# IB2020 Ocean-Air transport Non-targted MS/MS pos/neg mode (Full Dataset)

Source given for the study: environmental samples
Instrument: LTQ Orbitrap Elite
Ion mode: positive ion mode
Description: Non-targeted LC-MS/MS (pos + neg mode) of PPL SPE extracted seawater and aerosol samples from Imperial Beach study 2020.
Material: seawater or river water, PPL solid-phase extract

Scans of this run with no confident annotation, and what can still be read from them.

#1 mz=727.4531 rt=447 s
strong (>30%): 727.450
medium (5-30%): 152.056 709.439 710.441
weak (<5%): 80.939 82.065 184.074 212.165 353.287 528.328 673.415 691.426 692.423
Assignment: Ion formula probably C41H63N2O9+. This scan alone may not settle the call.

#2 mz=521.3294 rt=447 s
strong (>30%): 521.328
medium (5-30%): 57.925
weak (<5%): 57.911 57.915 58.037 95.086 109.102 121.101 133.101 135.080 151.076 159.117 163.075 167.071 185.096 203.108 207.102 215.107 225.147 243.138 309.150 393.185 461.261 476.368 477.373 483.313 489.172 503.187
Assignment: Ion formula C24H50NaO10+; adduct and structure open. This ion alone may not settle the call.

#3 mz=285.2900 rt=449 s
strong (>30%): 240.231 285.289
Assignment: Tentatively N-[3-(Dimethylamino)propyl]dodecanamide, CCCCCCCCCCCC(=O)NCCCN(C)C or a related isomer (C17H36N2O, [M+H]+). Confidence 0.54.
Structure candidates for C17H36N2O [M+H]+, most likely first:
- N-[3-(Dimethylamino)propyl]dodecanamide, CCCCCCCCCCCC(=O)NCCCN(C)C 0.47
- N-[2-(dimethylamino)ethyl]tridecanamide, CCCCCCCCCCCCC(=O)NCCN(C)C 0.07
- something else 0.46

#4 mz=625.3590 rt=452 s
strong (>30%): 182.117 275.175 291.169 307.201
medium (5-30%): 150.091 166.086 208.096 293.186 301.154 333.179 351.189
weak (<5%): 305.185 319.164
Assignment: Ion formula probably C34H49N4O7+. Confidence 0.69.

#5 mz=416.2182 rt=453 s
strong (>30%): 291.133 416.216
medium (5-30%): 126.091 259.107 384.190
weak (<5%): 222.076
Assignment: Ion C22H30N3O5+, likely [M+H]+ of C22H29N3O5; structure open. Confidence 0.85.

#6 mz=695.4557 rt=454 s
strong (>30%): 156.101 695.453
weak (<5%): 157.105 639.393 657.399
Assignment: Ion formula probably C33H68NaO13+. This ion alone may not settle the call.

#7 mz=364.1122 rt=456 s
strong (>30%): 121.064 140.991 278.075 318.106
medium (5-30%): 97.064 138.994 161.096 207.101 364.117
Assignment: Ion formula probably C19H21ClNO4+. What was isolated is the M+2 isotope of that ion.

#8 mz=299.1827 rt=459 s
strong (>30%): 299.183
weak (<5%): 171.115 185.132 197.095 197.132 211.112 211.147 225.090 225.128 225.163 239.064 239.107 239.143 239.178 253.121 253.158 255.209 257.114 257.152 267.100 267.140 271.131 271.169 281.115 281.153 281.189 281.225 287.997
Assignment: Probably not a sample metabolite as such: calcium adduct ion, CaC14H31N2S+. Confidence 0.62.

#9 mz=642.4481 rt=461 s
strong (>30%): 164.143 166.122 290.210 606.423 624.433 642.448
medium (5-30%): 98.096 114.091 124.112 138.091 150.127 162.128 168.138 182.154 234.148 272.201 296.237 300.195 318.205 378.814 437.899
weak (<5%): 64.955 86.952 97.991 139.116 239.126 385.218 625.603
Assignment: Ion formula probably C37H60N3O6+. Confidence 0.80.

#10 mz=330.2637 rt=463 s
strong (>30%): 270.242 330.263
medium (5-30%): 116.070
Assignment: Ion C18H36NO4+, likely [M+H]+ of C18H35NO4; structure open. Confidence 0.97.
Structure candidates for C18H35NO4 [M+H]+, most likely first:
- CCCCCCCCCCCCNC(C(=O)O)C(C)OC(C)=O 0.30
- 3-[2-carboxyethyl(dodecyl)amino]propanoic acid, CCCCCCCCCCCCN(CCC(=O)O)CCC(=O)O 0.13
- something else 0.57

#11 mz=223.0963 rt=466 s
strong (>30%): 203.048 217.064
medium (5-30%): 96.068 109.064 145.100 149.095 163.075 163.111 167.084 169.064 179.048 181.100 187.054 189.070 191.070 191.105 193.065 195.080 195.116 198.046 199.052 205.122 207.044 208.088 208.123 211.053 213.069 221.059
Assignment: Ion formula C12H15O4+; adduct and structure open. This scan alone may not settle the call.

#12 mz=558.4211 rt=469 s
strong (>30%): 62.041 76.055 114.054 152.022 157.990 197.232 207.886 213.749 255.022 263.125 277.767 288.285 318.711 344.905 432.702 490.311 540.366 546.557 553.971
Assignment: Ion formula C27H60NO10+; adduct and structure open. This scan alone may not settle the call.

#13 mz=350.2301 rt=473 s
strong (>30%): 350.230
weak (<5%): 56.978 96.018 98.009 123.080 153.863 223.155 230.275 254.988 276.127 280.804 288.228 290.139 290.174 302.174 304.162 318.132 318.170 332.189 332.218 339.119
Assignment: Ion formula probably C18H33NNaO4+.

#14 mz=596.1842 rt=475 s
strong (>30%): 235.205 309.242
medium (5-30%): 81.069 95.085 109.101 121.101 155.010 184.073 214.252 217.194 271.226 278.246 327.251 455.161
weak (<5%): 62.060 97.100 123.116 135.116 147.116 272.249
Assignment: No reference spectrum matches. Formula: undetermined. Low-mass fragments fit 109.101 C8H13+, 95.085 C7H11+, 81.069 C6H9+.

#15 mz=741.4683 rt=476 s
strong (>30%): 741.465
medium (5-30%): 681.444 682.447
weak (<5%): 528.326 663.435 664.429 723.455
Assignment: Ion formula probably C45H66NaO7+. This scan alone may not settle the call.

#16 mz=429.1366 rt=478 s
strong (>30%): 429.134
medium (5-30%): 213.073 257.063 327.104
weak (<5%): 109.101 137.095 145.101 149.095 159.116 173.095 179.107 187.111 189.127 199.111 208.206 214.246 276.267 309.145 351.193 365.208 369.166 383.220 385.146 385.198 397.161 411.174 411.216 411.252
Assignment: Ion formula probably C17H26NaO11+. Confidence 0.63.

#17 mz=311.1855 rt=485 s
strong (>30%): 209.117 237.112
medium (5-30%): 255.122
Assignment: Ion C17H27O5+, likely [M+H]+ of C17H26O5; structure open. Confidence 0.83.

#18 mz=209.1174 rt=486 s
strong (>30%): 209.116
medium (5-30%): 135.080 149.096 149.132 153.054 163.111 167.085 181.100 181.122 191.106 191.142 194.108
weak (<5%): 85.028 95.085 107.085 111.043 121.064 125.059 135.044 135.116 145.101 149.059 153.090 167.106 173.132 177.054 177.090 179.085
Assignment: Ion C12H17O3+, likely [M+H]+ of C12H16O3; structure open. Confidence 0.78.

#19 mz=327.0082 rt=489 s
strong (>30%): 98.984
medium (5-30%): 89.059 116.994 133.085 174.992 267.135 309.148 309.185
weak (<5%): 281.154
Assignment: Ion C9H19Cl3O4P+, likely [M+H]+ of C9H18Cl3O4P; structure open. This scan alone may not settle the call. Confidence 0.76.
Structure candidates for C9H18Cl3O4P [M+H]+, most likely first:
- Tris(1-chloro-2-propyl)phosphate, CC(CCl)OP(=O)(OC(C)CCl)OC(C)CCl 0.17
- Tris(2-chloropropyl) phosphate, CC(Cl)COP(=O)(OCC(C)Cl)OCC(C)Cl 0.09
- something else 0.74
